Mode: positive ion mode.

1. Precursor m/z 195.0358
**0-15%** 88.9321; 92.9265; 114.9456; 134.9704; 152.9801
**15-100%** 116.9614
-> Likely inorganic or metal-containing ion. Elutes at 7 s.

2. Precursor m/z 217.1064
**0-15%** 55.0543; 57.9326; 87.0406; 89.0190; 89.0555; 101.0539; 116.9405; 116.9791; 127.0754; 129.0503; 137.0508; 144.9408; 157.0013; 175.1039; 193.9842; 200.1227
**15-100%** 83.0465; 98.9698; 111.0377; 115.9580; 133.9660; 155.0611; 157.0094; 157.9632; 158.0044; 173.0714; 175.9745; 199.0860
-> Best ion formula, uncertain: C10H17O5+. A better scan would help confirm this. Elutes at 8 s.

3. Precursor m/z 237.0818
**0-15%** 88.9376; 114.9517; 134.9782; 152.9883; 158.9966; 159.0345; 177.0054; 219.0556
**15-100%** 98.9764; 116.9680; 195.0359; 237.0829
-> Reads as calcium adduct ion (CaC8H21O3S+). Elutes at 9 s.

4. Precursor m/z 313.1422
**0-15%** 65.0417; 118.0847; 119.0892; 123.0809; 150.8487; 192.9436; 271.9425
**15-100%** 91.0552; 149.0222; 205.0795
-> The ion is C19H21O4+. A better scan would help confirm this. Elutes at 10 s.

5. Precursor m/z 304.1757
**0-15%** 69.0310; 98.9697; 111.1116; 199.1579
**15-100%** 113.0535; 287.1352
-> Best ion formula, uncertain: C14H26NO6+. Much of the strong signal is not assigned to this ion. Elutes at 16 s.

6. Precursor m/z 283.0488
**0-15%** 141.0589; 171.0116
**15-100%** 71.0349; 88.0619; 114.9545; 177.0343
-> Formula candidates: C10H11N4O4S+ 0.41. Elutes at 21 s.

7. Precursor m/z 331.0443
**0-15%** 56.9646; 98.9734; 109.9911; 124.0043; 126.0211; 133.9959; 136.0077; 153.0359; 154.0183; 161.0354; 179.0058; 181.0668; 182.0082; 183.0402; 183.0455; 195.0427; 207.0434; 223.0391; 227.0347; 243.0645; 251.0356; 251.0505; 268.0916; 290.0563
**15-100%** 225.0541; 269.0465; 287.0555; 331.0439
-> Reads as calcium adduct ion (CaC10H15N2O8+). A better scan would help confirm this. Elutes at 21 s.

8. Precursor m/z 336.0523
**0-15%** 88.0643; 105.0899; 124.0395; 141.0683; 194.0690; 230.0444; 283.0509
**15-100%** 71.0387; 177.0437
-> Likely metal adduct ion. Elutes at 21 s.

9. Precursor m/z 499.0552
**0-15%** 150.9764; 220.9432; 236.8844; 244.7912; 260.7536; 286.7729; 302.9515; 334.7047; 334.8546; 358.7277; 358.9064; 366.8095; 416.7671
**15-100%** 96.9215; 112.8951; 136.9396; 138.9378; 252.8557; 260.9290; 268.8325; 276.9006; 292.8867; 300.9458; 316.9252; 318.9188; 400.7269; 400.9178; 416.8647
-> Likely inorganic or metal-containing ion. Elutes at 22 s.

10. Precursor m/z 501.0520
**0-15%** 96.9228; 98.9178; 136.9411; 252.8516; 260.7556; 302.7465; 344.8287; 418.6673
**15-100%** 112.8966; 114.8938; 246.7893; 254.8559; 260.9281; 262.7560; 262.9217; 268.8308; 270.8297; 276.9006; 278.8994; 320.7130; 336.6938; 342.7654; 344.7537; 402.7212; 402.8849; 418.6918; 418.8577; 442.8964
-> Likely inorganic or metal-containing ion. Elutes at 23 s.

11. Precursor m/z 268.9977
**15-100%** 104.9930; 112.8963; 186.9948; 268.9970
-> Reads as salt cluster ion (C6H9O6Na4+). Elutes at 23 s.

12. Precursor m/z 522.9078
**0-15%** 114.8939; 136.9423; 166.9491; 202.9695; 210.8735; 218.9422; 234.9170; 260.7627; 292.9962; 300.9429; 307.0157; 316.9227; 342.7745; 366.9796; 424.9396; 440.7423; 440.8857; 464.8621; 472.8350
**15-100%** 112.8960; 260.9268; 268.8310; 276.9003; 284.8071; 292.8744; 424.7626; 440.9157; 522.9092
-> Likely inorganic or metal-containing ion. Elutes at 24 s.

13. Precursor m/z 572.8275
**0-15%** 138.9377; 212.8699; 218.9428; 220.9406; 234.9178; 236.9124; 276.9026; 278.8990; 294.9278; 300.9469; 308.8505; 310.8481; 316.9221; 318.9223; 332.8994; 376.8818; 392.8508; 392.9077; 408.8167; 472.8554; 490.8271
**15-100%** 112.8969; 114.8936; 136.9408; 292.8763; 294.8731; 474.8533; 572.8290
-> Likely inorganic or metal-containing ion. Elutes at 24 s.

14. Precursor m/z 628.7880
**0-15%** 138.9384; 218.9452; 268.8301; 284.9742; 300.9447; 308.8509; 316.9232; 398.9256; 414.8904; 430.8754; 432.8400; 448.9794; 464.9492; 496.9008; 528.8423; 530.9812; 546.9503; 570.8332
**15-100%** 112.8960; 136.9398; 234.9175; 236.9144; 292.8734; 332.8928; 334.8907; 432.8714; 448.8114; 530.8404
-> Likely inorganic or metal-containing ion. Elutes at 25 s.

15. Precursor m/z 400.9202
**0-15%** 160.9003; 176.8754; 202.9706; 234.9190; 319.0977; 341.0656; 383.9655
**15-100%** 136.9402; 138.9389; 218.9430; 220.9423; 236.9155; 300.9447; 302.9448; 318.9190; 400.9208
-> Likely inorganic or metal-containing ion. Elutes at 26 s.

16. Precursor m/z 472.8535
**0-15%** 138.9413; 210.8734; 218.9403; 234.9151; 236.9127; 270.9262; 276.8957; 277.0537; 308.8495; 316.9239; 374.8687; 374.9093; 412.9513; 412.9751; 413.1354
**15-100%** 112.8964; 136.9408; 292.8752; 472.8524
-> Likely inorganic or metal-containing ion. Elutes at 26 s.

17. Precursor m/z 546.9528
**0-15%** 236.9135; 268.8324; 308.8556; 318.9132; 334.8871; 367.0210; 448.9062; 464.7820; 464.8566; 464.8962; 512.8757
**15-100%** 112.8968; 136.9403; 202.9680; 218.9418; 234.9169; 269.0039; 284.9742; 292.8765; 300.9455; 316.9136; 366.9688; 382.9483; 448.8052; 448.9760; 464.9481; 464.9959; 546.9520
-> Likely inorganic or metal-containing ion. Elutes at 26 s.

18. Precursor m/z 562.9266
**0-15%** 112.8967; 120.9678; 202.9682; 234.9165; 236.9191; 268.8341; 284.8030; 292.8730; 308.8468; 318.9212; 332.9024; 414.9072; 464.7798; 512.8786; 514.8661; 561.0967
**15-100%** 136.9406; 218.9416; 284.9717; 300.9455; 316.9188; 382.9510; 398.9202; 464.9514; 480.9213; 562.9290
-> Likely inorganic or metal-containing ion. Elutes at 27 s.

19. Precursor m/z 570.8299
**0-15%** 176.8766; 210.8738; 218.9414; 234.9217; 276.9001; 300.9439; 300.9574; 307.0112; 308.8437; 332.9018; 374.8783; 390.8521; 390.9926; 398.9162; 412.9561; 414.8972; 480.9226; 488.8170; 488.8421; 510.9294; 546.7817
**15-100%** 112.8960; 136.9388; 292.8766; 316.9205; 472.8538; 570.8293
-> Likely inorganic or metal-containing ion. Elutes at 27 s.

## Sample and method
Run type: pooled QC
Method: positive mode
Dataset: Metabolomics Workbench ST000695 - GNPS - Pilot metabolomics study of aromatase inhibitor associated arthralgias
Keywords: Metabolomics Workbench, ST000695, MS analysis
